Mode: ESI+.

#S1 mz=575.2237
259.092 14 C13H16NaO4+
261.109 37 C13H18NaO4+
262.115 7
337.103 100 C18H18NaO5+
338.107 16
365.136 21
Interpretation: Ion formula probably C31H36NaO9+. Estimated probability 0.60. Retention time: 309 s.

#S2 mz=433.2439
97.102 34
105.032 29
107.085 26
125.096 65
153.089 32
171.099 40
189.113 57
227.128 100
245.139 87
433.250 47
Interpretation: Ion formula probably C21H37O9+. A better scan would help confirm this. Retention time: 309 s.

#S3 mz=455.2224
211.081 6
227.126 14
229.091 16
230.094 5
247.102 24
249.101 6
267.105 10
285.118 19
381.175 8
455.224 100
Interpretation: Ion formula probably C21H36NaO9+. Another ion of the same compound would help confirm this. Retention time: 312 s.

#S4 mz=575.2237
233.078 4 C11H14NaO4+
261.109 40 C13H18NaO4+
262.115 8
337.104 100 C18H18NaO5+
338.107 19
365.134 23 C20H22NaO5+
366.135 6
Interpretation: Ion formula probably C31H36NaO9+. Estimated probability 0.60. Retention time: 317 s.

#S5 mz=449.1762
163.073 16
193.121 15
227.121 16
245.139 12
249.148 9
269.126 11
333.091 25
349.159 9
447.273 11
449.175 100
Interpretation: Ion formula probably C21H30NaO9+. A better scan would help confirm this. Retention time: 317 s.

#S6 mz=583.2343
117.069 12 C9H9+
143.084 11
267.156 17 C13H24NaO4+
283.132 9 C18H19O3+
403.174 23
463.193 44
464.190 12
523.213 100 C24H36NaO11+ loss of C2H4O2
524.223 19
583.234 87 precursor
Interpretation: Ion formula probably C26H40NaO13+. Estimated probability 0.58. Retention time: 318 s.

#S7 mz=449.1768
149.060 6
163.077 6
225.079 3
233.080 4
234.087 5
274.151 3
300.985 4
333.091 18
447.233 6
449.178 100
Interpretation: Ion formula probably C21H30NaO9+. A better scan would help confirm this. Retention time: 318 s.

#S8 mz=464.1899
105.034 17 C7H5O+
149.023 37 C8H5O3+
149.060 100 C9H9O2+
150.062 10
193.087 6
Interpretation: Ion C23H30NO9+, likely [M+NH4]+ of C23H26O9; structure open. Likely class: Benzene and substituted derivatives. A better scan would help confirm this. Estimated probability 0.90. Retention time: 326 s.
Structure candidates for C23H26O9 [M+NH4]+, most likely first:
7% O=C(OCCOCCOC(=O)c1ccccc1C(=O)OCCOCCO)c1ccccc1 (in silico)
7% O=C(OCCOCCOCCOCCOC(=O)c1ccccc1C(=O)O)c1ccccc1 (in silico)
86% something else

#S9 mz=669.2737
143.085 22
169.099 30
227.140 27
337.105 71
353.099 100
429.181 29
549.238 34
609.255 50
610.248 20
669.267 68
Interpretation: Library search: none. Formula: undetermined. Mass differences fit C2H4O2 to 609.255. Small ions: 143.085 C11H11+. Retention time: 329 s.

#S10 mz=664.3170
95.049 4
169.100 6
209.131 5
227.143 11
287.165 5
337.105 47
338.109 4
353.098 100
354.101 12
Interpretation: Ion formula probably C30H50NO15+. Another ion of the same compound would help confirm this. Retention time: 334 s.

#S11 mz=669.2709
227.144 6
337.104 55
338.108 8
353.097 100
354.101 21
489.206 9 C24H34NaO9+
549.234 13 C28H37O11+
609.249 32 C28H42NaO13+ loss of C2H4O2
610.256 8
669.272 50 precursor
Interpretation: Ion formula probably C30H46NaO15+. Estimated probability 0.69. Retention time: 335 s.

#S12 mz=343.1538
77.044 8
105.034 100 C7H5O+
118.082 9
139.114 8
145.101 10 C11H13+
149.059 19 C9H9O2+
163.074 51
215.027 11
216.137 9
324.230 12
Interpretation: [M+H]+ of C20H22O5; probably Di(propylene glycol) dibenzoate, CC(COCC(C)OC(=O)c1ccccc1)OC(=O)c1ccccc1 or a near isomer. Estimated probability 0.74. Retention time: 335 s.
Structure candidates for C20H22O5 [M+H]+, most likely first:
43% Di(propylene glycol) dibenzoate, CC(COCC(C)OC(=O)c1ccccc1)OC(=O)c1ccccc1
9% 3-(2-benzoyloxypropoxy)propyl benzoate, CC(COCCCOC(=O)c1ccccc1)OC(=O)c1ccccc1
6% 2-(2-benzoyloxypropoxy)propyl benzoate, CC(COC(=O)c1ccccc1)OCC(C)OC(=O)c1ccccc1
42% something else

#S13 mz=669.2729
227.143 8 C16H19O+
309.147 6 C20H21O3+
337.103 80
338.107 17
353.098 100
354.101 18
489.206 11 C24H34NaO9+
549.229 16
609.249 35 C28H42NaO13+ loss of C2H4O2
669.271 38 precursor
Interpretation: Ion formula probably C30H46NaO15+. Estimated probability 0.69. Retention time: 336 s.

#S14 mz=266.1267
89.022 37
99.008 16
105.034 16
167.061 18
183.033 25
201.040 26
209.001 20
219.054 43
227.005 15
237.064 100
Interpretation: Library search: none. Formula: undetermined. Small ions: 89.022 C3H5O3+. Retention time: 342 s.

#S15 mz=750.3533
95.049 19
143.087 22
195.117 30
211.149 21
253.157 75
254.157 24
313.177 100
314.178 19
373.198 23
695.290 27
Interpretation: Ion formula probably C34H56NO17+. Another ion of the same compound would help confirm this. Retention time: 346 s.

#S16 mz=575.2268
227.128 5 C12H19O4+
261.109 52 C13H18NaO4+
262.109 12
335.088 9 C18H16NaO5+
337.103 100 C18H18NaO5+
338.106 17
365.135 39 C20H22NaO5+
366.140 4
Interpretation: Ion C31H36NaO9+, likely [M+Na]+ of C31H36O9; structure open. Estimated probability 0.77. Retention time: 353 s.

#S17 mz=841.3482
131.085 4 C10H11+
233.069 3
279.174 3 C20H23O+
337.106 3 C20H17O5+
721.304 7
722.318 4
723.316 3
781.325 27
782.326 15
841.346 100 precursor
Interpretation: Ion formula probably C38H58NaO19+. A better scan would help confirm this. Estimated probability 0.77. Retention time: 353 s.

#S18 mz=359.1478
77.039 5 C6H5+
105.033 100 C7H5O+
135.043 11 C8H7O2+
153.002 5
163.075 38 C10H11O2+
164.079 10
200.067 8
209.060 5 C14H9O2+
229.096 5
289.129 5
Interpretation: Ion C20H23O6+, likely [M+H]+ of C20H22O6; structure open. Estimated probability 0.85. Retention time: 353 s.

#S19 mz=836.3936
169.102 23 C13H13+
225.125 18
279.173 47 C20H23O+
339.195 100 C22H27O3+
340.199 24
399.214 60 C24H31O5+
400.212 24 C23H30NO5+
459.239 40 C29H33NO4+•
460.252 20 C22H38NO9+
781.331 31 C34H55NO19+•
Interpretation: Ion formula probably C38H62NO19+. Another ion of the same compound would help confirm this. Estimated probability 0.65. Retention time: 354 s.

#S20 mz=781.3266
133.101 16 C10H13+
139.075 15 C8H11O2+
221.124 15
279.173 37 C20H23O+
283.169 14 C19H23O2+
337.109 18 C11H22NaO10+
661.283 18
721.300 44 C34H50NaO15+ loss of C2H4O2
722.302 39
781.323 100 precursor
Interpretation: Ion formula probably C36H54NaO17+. A better scan would help confirm this. Estimated probability 0.80. Retention time: 356 s.

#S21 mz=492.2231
95.052 7
117.095 9
149.059 100 C9H9O2+
150.064 8
193.048 9 C10H9O4+
193.087 17 C14H11N+•
199.116 8
215.023 7
261.108 20
302.868 7
Interpretation: Ion C25H34NO9+, likely [M+NH4]+ of C25H30O9; structure open. A better scan would help confirm this. Estimated probability 0.84. Retention time: 356 s.

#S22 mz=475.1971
105.033 31 C7H5O+
149.024 10 C8H5O3+
149.060 100 C9H9O2+
161.036 8
211.104 7
261.101 10 C17H13N2O+
272.069 9 C18H10NO2+
355.165 8 C20H23N2O4+
356.173 8
415.179 7
Interpretation: Ion formula probably C26H27N4O5+. A better scan would help confirm this. Estimated probability 0.80. Retention time: 358 s.

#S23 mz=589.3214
125.097 35
153.090 26 C9H13O2+
189.113 31
213.113 41
227.127 100 C12H19O4+
307.095 57 C19H15O4+
365.197 29
383.207 36 C20H31O7+
397.221 31 C21H33O7+
401.214 63 C20H33O8+
Interpretation: Ion formula probably C29H49O12+. Retention time: 358 s.

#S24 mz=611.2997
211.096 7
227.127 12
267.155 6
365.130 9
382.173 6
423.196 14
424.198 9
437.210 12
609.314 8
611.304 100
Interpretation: The ion is C29H48NaO12+. A better scan would help confirm this. Retention time: 358 s.

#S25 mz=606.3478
189.111 31 C9H17O4+
213.114 36 C14H15NO+•
227.131 51 C15H17NO+•
261.110 46 C15H17O4+
365.134 100
366.137 50 C14H24NO10+
383.206 28 C20H31O7+
397.222 45 C21H33O7+
415.226 38
571.309 35 C29H47O11+ loss of H2O + NH3
Interpretation: The ion is C29H52NO12+. A better scan would help confirm this. Estimated probability 0.95. Retention time: 359 s.

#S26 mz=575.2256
233.078 7 C11H14NaO4+
261.108 34 C13H18NaO4+
262.111 7
335.220 4
337.102 100 C18H18NaO5+
338.107 24
365.134 30 C20H22NaO5+
366.141 6
397.310 7
Interpretation: Ion formula probably C31H36NaO9+. A better scan would help confirm this. Estimated probability 0.73. Retention time: 360 s.

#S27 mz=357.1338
105.033 100 C7H5O+
121.029 10
124.088 8
133.027 9
147.044 9 C9H7O2+
149.057 11
163.075 42 C10H11O2+
191.070 14 C11H11O3+
245.105 10
327.225 7
Interpretation: Ion C20H21O6+, likely [M+H]+ of C20H20O6; structure open. A better scan would help confirm this. Estimated probability 0.76. Retention time: 362 s.

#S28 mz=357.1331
105.034 100 C7H5O+
106.037 14
133.028 25 C8H5O2+
147.044 65 C9H7O2+
148.047 14
149.059 47 C9H9O2+
163.074 14
191.071 43
221.069 9
270.128 8
Interpretation: Ion formula probably C20H21O6+. Estimated probability 0.57. Retention time: 363 s.
Structure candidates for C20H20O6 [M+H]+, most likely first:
9% COc1ccc(C(=O)COC(=O)C=Cc2cc(OC)cc(OC)c2)cc1
9% COC(=O)c1ccc(COC(=O)C=Cc2ccc(OC)cc2OC)cc1
82% something else

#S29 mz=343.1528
105.033 100 C7H5O+
105.072 10
106.037 17
121.050 9
149.058 13
163.072 13
201.093 8
211.037 13
243.979 9
278.939 9
Interpretation: [M+H]+ of C20H22O5; a weak lead is Di(propylene glycol) dibenzoate, CC(COCC(C)OC(=O)c1ccccc1)OC(=O)c1ccccc1 or something close to it. Estimated probability 0.63. Retention time: 367 s.
Structure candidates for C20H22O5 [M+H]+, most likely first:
31% Di(propylene glycol) dibenzoate, CC(COCC(C)OC(=O)c1ccccc1)OC(=O)c1ccccc1
10% 2-(2-benzoyloxypropoxy)propyl benzoate, CC(COC(=O)c1ccccc1)OCC(C)OC(=O)c1ccccc1
59% something else

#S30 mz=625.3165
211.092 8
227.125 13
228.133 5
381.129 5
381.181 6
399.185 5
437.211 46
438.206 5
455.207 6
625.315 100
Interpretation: The ion is C30H50NaO12+. A better scan would help confirm this. Retention time: 370 s.

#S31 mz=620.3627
153.092 11
189.111 30 C9H17O4+
227.128 100 C12H19O4+
261.109 12
381.133 28
397.222 44 C21H33O7+
415.231 40 C21H35O8+
416.233 11
567.307 10
585.324 14 C30H49O11+ loss of H2O + NH3
Interpretation: Ion formula probably C30H54NO12+. Retention time: 370 s.

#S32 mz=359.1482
105.034 100
106.037 24
121.028 83 C7H5O2+
163.075 51 C10H11O2+
163.111 7 C11H15O+
179.069 34 C10H11O3+
190.956 15
321.211 7
341.138 6 C20H21O5+ loss of H2O
Interpretation: Ion C20H23O6+, likely [M+H]+ of C20H22O6; structure open. A better scan would help confirm this. Estimated probability 0.79. Retention time: 371 s.

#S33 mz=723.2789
133.083 7
365.133 30 C29H17+
366.135 14
381.129 100 C20H22NaO6+
382.136 16 C20H23NaO6+•
Interpretation: Ion formula probably C40H44NaO11+. A better scan would help confirm this. Estimated probability 0.74. Retention time: 374 s.

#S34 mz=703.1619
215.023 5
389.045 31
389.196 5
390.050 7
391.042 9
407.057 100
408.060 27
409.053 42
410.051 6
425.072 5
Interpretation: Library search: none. Formula candidates: C28H32FN2O18+ 0.69; C28H35N2O17S+ 0.31. If C28H32FN2O18+: peaks explained: 410.051 C17H13FNO10+, 409.053 C13H14FN2O12+, 391.042 C13H12FN2O11+. Retention time: 383 s.

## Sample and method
Organism or sample type: Homo sapiens
Mass spectrometer: maXis
Study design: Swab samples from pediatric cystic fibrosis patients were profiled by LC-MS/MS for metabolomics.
Method: maXis LC-MS/MS
Clinical group: pediatric cystic fibrosis
Title: Pediatric CF samples
